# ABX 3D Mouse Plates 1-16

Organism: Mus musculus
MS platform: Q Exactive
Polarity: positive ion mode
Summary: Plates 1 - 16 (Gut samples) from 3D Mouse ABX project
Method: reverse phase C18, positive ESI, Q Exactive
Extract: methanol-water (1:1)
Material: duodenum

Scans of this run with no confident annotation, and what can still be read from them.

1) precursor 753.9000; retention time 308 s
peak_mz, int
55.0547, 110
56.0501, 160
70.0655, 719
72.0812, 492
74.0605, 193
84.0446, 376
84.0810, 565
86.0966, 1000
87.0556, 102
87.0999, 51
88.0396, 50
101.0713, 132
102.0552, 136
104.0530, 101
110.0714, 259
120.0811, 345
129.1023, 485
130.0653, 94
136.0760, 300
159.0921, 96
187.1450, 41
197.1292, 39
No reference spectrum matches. No formula scored well. Fragments with one fitting formula: 159.0921 C10H11N2+, 136.0760 C8H10NO+, 130.0653 C9H8N+, 120.0811 C8H10N+, 110.0714 C5H8N3+, 102.0552 C4H8NO2+, 101.0713 C4H9N2O+, 88.0396 C3H6NO2+, 87.0556 C3H7N2O+, 86.0966 C5H12N+, 84.0810 C5H10N+, 84.0446 C4H6NO+, 74.0605 C3H8NO+, 72.0812 C4H10N+, 70.0655 C4H8N+, 56.0501 C3H6N+, 55.0547 C4H7+. Commonly read as 136.0760 (tyrosine immonium), 120.0811 (phenylalanine immonium), 110.0714 (histidine immonium), though other structures fit.

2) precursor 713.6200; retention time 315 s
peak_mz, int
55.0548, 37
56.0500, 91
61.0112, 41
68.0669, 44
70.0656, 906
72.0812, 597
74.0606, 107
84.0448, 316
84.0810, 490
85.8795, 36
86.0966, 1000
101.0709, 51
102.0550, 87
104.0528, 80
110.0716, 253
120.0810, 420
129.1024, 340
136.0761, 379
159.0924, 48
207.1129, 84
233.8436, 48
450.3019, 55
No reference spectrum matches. Formula candidates: C45H81N2O4+, score 0.56. If C45H81N2O4+: assigned ions: 207.1129 C11H15N2O2+, 159.0924 C10H11N2+, 136.0761 C8H10NO+, 120.0810 C8H10N+, 102.0550 C4H8NO2+, 101.0709 C4H9N2O+, 86.0966 C5H12N+, 84.0810 C5H10N+, 84.0448 C4H6NO+, 74.0606 C3H8NO+, 72.0812 C4H10N+, 70.0656 C4H8N+, 56.0500 C3H6N+.

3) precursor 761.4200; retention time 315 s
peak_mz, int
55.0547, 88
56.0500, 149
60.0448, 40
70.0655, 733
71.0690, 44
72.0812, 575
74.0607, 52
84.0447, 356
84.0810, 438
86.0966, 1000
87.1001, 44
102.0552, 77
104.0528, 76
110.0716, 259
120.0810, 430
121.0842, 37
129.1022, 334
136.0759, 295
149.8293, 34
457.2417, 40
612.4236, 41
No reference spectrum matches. No formula scored well. Fragments with one fitting formula: 136.0759 C8H10NO+, 120.0810 C8H10N+, 110.0716 C5H8N3+, 102.0552 C4H8NO2+, 86.0966 C5H12N+, 84.0810 C5H10N+, 84.0447 C4H6NO+, 74.0607 C3H8NO+, 72.0812 C4H10N+, 70.0655 C4H8N+, 56.0500 C3H6N+, 55.0547 C4H7+. Commonly read as 136.0759 (tyrosine immonium), 120.0810 (phenylalanine immonium), 110.0716 (histidine immonium), though other structures fit.
